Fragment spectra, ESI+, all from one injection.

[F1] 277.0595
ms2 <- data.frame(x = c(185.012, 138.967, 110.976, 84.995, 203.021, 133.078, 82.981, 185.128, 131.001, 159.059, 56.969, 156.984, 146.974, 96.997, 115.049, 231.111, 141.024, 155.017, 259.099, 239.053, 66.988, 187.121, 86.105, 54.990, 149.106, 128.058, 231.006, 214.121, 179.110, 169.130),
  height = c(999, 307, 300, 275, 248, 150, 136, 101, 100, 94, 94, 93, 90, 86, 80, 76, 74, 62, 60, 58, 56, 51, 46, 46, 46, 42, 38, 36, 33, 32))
Likely metal adduct ion. Observed at 295 s.

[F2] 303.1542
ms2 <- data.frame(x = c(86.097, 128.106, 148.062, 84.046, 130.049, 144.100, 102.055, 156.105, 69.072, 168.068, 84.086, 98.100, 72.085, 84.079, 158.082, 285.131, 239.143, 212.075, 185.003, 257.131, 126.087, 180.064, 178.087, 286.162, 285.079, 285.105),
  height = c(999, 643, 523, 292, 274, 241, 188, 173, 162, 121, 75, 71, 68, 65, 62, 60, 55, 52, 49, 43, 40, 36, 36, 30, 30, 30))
Best ion formula, uncertain: C13H23N2O6+. The call may need more than this one scan. Observed at 295 s.
Peaks:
86.097 C5H12N+
102.055 C4H8NO2+
128.106 C7H14NO+ (loss of C6H9NO5)
158.082 C7H12NO3+ (loss of C6H11NO3)
168.068 C11H8N2+•
Ranked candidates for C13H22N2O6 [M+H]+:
CC(=O)NC(CCCN(O)C(=O)C=C(C)CCO)C(=O)O 44%
something else 56%

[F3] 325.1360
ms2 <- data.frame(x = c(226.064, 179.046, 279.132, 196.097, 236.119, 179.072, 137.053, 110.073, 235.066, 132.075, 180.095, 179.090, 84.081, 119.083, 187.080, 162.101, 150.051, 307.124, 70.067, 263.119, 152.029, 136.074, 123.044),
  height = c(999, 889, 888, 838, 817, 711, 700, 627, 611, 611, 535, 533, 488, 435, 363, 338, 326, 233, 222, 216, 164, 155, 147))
Neutral losses: CH2O2 to 279.132. By mass alone: 84.081 C5H10N+. Possible markers: 84.081 (lysine or pipecolate immonium). No formula scored well. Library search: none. Observed at 295 s.

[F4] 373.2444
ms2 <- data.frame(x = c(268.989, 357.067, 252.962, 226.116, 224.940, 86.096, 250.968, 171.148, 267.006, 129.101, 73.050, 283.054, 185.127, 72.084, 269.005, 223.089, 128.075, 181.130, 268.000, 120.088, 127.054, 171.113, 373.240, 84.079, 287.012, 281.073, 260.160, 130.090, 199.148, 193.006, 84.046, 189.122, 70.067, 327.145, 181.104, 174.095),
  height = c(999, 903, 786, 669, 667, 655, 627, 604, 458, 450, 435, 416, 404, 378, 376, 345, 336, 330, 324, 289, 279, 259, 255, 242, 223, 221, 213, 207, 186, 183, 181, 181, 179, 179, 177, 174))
By mass alone: 86.096 C5H12N+, 84.046 C4H6NO+. Possible markers: 86.096 (leucine or isoleucine immonium), 84.046 (glutamate or glutamine fragment). No formula scored well. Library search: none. Observed at 295 s.

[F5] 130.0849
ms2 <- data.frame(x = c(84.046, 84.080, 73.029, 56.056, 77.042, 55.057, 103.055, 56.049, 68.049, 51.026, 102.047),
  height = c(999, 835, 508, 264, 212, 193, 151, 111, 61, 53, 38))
Neutral losses: CH2O2 to 84.080. By mass alone: 84.080 C5H10N+, 68.049 C4H6N+, 56.049 C3H6N+. Possible markers: 84.080 (lysine or pipecolate immonium). No formula scored well. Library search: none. Observed at 296 s.

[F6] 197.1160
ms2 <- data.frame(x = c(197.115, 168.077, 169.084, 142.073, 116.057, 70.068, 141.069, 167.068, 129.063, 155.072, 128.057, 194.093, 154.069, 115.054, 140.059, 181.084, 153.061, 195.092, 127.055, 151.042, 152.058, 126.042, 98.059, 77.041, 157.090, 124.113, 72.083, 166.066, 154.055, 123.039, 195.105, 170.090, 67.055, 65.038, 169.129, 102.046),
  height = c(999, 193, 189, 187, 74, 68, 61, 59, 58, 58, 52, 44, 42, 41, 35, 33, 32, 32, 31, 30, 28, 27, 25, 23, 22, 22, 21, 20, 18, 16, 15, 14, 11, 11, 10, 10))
The ion is C14H14N+. What was isolated is the M+1 isotope of that ion. Observed at 296 s.

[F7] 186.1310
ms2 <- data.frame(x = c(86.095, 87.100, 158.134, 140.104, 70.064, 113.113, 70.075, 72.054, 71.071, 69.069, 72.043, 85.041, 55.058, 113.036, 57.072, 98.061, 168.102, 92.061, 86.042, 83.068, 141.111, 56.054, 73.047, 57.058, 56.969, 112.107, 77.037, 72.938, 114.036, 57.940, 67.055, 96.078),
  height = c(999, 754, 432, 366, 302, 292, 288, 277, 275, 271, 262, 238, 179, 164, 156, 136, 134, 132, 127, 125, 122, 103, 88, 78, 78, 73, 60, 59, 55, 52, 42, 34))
Best ion formula, uncertain: C9H17N2O2+. What was isolated is the M+1 isotope of that ion. Observed at 296 s.

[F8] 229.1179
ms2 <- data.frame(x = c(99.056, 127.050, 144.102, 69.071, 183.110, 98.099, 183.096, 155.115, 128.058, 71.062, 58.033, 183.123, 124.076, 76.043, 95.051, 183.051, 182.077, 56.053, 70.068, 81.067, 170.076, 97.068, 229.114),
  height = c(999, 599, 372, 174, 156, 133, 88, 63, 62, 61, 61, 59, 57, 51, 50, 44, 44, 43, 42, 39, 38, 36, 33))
Best ion formula, uncertain: C10H17N2O4+. The call may need more than this one scan. Observed at 297 s.
Peaks:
99.056 C4H7N2O+ (loss of C6H10O3)
124.076 C7H10NO+ (loss of C3H7NO3)
127.050 C5H7N2O2+ (loss of C5H10O2)
144.102 C7H14NO2+ (loss of C3H3NO2)

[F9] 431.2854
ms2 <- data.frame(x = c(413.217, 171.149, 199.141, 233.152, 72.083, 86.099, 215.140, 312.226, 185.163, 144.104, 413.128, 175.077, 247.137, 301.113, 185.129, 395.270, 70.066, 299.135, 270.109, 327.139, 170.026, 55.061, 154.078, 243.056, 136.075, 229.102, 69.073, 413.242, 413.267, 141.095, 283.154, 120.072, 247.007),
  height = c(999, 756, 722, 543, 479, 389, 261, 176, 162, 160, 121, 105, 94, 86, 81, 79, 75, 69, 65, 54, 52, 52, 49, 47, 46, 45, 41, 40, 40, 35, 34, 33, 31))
C20H39N4O6+; most likely C20H38N4O6 as [M+H]+. No structure assigned. Some main peaks are unassigned, so the spectrum may be mixed. Observed at 297 s.

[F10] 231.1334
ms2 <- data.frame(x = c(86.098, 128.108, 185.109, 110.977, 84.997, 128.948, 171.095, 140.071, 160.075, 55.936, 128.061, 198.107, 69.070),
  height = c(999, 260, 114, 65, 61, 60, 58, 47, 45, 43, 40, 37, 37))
By mass alone: 86.098 C5H12N+. Possible markers: 86.098 (leucine or isoleucine immonium). Formula candidates: C10H19N2O4+ 0.31. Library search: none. Observed at 298 s.

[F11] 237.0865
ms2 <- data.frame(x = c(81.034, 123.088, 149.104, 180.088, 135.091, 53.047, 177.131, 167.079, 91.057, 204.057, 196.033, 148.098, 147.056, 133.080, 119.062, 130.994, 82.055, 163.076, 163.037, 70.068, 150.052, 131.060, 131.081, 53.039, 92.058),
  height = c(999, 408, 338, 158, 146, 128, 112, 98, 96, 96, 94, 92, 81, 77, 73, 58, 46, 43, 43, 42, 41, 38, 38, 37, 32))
Best ion formula, uncertain: C11H13N2O4+. Observed at 298 s.
Peaks:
81.034 C5H5O+ (loss of C6H8N2O3)
135.091 C8H11N2+ (loss of C3H2O4)
147.056 C8H7N2O+ (loss of C3H6O3)
163.076 C10H11O2+ (loss of CH2N2O2)

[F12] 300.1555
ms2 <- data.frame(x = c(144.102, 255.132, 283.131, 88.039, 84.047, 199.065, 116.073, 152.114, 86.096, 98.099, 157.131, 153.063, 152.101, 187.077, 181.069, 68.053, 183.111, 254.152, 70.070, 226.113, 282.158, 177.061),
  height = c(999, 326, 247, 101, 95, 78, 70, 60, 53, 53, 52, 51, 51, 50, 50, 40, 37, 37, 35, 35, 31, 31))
C13H22N3O5+; most likely C13H21N3O5 as [M+H]+. No structure assigned. Observed at 298 s.
Peaks:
86.096 C5H12N+
88.039 C3H6NO2+
144.102 C7H14NO2+ (loss of C6H8N2O3)
187.077 C12H11O2+ (loss of CH11N3O3)
283.131 C13H19N2O5+ (loss of NH3)

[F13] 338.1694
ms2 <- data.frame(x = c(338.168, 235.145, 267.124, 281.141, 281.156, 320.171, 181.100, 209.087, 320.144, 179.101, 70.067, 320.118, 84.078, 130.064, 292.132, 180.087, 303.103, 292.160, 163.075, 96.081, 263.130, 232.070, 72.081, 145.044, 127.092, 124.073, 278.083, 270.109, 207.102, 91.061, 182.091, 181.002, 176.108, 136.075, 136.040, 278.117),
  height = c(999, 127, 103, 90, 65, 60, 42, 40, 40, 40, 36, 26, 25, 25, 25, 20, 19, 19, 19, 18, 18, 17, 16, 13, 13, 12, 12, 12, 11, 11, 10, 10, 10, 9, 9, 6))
By mass alone: 96.081 C6H10N+, 72.081 C4H10N+. No formula scored well. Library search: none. Observed at 298 s.

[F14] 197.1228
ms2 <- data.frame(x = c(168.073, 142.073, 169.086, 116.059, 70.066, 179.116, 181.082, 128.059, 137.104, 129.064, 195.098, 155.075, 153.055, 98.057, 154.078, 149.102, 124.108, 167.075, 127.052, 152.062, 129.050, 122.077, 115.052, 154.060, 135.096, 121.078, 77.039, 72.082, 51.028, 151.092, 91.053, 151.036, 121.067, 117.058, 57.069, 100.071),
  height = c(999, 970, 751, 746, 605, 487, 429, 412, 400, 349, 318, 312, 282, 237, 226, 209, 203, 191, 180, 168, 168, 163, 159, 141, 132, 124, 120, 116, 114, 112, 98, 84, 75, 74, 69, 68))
Neutral losses: C3H6 to 155.075. No formula scored well. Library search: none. Observed at 299 s.

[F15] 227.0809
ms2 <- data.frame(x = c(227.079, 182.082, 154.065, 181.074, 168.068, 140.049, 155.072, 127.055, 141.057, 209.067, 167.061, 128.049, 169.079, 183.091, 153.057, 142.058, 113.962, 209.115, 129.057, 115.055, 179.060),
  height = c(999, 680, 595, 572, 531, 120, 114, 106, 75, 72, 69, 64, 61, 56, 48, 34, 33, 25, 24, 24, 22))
Neutral losses: C2H4O2 to 167.061. By mass alone: 127.055 C10H7+. No formula scored well. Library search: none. Observed at 299 s.

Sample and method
Source given for the study: vinegar
Mass spectrometer: Agilent 5977B,  TripleTOF5600
Material: commercial vinegar
Study: Comprehensive Metabolomic Comparison of Five Cereal Vinegars Using Non-Targeted and Chemical Isotope Labeling LC-MS Analysis
